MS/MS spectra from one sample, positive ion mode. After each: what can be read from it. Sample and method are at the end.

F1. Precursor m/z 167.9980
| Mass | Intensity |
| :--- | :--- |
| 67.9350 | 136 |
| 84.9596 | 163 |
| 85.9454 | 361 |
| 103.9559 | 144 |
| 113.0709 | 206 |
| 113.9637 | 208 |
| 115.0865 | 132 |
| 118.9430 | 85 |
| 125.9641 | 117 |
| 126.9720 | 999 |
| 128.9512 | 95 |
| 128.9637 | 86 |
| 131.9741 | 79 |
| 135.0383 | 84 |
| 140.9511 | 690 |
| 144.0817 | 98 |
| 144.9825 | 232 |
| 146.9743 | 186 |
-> Likely inorganic or metal-containing ion. Estimated probability 0.80. It comes off at 12.3 min.

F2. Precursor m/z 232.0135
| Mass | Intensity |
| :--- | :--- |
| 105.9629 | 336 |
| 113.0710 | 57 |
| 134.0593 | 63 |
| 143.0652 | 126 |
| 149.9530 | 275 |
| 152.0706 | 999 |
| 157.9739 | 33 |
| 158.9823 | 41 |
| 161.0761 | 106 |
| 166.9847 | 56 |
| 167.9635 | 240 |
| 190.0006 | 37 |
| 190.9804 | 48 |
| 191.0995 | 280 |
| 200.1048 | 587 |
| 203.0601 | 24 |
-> No confident match or formula. It comes off at 12.3 min.

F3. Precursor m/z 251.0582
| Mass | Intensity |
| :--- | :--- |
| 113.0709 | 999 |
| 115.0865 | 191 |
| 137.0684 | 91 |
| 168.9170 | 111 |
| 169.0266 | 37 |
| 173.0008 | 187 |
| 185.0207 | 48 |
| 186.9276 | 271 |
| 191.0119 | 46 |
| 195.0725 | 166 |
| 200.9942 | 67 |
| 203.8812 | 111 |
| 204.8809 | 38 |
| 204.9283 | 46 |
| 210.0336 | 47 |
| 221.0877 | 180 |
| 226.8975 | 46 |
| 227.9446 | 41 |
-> By mass alone: 113.0709 C5H9N2O+. It comes off at 12.2 min.

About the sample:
Organism or sample type: Mandrillus sphinx
Instrument: Q Exactive
Study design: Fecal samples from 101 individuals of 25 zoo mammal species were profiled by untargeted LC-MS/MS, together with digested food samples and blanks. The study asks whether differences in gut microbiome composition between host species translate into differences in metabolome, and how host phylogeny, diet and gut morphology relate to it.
Material: feces
Method: LC-MS/MS, Q Exactive, DDA
Extract: 50% methanol
Dataset: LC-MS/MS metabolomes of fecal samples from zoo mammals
